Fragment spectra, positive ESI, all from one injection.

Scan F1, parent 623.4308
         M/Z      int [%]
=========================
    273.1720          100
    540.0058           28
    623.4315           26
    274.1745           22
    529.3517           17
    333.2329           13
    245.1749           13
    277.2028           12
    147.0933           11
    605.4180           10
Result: Precursor loses H2O to 605.4180. Retention time: 6.8 min.

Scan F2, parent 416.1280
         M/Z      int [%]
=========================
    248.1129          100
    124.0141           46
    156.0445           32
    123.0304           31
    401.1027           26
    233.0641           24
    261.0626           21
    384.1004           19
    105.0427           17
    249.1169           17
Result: Precursor loses CH4O to 384.1004. Retention time: 4.7 min.

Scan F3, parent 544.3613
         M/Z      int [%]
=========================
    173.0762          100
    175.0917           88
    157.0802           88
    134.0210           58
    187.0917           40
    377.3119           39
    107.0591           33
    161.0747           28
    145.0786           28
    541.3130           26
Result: Not annotated. Retention time: 5.6 min.

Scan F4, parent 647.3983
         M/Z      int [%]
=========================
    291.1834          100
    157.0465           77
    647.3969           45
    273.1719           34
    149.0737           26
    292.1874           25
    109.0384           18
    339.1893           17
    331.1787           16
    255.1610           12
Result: Unknown. Retention time: 4.4 min.

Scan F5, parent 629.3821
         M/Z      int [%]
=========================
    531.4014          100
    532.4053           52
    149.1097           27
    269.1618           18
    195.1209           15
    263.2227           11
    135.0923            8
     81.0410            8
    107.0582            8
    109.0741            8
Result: Precursor loses H3PO4 to 531.4014. Retention time: 6.9 min.

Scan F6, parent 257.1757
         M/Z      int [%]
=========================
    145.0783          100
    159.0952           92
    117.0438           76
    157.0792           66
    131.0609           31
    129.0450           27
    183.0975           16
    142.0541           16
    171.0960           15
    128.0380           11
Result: Fragments with one fitting formula: 129.0450 C8H5N2+, 117.0438 C7H5N2+. Retention time: 5.3 min.

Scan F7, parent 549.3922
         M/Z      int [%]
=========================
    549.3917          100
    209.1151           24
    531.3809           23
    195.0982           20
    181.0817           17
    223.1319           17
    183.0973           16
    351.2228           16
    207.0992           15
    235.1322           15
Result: Precursor loses H2O to 531.3809. Retention time: 4.8 min.

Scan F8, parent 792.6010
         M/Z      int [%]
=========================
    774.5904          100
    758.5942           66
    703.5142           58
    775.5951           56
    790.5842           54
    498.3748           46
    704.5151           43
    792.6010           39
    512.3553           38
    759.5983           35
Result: Precursor loses H2O to 774.5904. Retention time: 6.8 min.

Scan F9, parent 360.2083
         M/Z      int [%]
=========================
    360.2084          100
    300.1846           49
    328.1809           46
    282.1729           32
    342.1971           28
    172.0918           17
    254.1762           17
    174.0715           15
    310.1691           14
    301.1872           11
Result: Precursor loses H2O to 342.1971, CH4O to 328.1809. Retention time: 5.0 min.

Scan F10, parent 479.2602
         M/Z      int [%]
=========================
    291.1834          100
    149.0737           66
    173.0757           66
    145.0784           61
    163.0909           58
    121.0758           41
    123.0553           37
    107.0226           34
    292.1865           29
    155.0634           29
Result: Fragments with one fitting formula: 123.0553 C6H7N2O+, 121.0758 C7H9N2+. Retention time: 4.4 min.

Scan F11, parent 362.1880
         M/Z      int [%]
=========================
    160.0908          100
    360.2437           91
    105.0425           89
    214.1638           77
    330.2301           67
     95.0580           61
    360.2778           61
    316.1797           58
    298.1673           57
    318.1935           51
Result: Unassigned. Retention time: 4.1 min.

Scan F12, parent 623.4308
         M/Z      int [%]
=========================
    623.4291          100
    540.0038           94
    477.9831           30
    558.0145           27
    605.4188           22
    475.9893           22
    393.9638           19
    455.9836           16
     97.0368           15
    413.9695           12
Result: Precursor loses H2O to 605.4188. Retention time: 6.4 min.

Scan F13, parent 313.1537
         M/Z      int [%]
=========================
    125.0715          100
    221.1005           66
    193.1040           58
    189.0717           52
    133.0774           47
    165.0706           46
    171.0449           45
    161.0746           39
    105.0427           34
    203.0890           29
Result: Fragments with one fitting formula: 165.0706 C13H9+, 125.0715 C6H9N2O+. Retention time: 4.4 min.

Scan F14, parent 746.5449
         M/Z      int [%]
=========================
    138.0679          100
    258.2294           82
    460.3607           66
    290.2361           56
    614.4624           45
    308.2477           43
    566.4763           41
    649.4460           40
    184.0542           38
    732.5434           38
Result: No annotation. Retention time: 6.2 min.

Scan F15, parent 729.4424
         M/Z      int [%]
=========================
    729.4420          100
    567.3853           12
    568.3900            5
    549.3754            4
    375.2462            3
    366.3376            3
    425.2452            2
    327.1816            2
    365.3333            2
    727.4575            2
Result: Precursor loses C6H10O5 to 567.3853, C6H12O6 to 549.3754. Retention time: 5.5 min.

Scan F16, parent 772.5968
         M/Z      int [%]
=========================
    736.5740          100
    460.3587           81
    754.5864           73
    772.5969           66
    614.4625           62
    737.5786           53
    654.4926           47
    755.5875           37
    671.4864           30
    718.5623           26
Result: Precursor loses H2O to 754.5864, 2 H2O to 736.5740, 3 H2O to 718.5623. Retention time: 5.8 min.

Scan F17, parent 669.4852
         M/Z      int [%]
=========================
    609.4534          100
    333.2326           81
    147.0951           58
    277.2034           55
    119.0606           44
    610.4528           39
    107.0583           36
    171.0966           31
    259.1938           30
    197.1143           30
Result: Fragments with one fitting formula: 119.0606 C7H7N2+. Retention time: 7.2 min.

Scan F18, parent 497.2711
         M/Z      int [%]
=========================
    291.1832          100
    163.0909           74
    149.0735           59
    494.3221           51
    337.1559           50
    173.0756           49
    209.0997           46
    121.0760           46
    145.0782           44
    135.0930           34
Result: Fragments with one fitting formula: 121.0760 C7H9N2+. Retention time: 4.2 min.

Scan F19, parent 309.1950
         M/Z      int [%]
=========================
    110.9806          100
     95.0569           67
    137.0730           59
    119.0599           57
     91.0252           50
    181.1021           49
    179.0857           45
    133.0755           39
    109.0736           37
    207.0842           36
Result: Fragments with one fitting formula: 133.0755 C8H9N2+, 119.0599 C7H7N2+. Retention time: 5.3 min.

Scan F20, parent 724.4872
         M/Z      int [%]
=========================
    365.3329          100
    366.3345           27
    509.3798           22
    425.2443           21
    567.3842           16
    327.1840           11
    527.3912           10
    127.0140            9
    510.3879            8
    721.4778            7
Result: No annotation. Retention time: 5.5 min.

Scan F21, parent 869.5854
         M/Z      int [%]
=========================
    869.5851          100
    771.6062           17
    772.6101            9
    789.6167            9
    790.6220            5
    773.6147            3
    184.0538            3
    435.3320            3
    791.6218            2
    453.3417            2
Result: Precursor loses HPO3 to 789.6167, H3PO4 to 771.6062. Retention time: 6.4 min.

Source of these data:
Source: Craterellus tubaeformis
Acquired on: impact HD
Setting: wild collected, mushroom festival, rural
Extract: methanol
Material: mushroom fruiting body tissue
Title: Mount Pisgah Mushrooms 2019 Samples
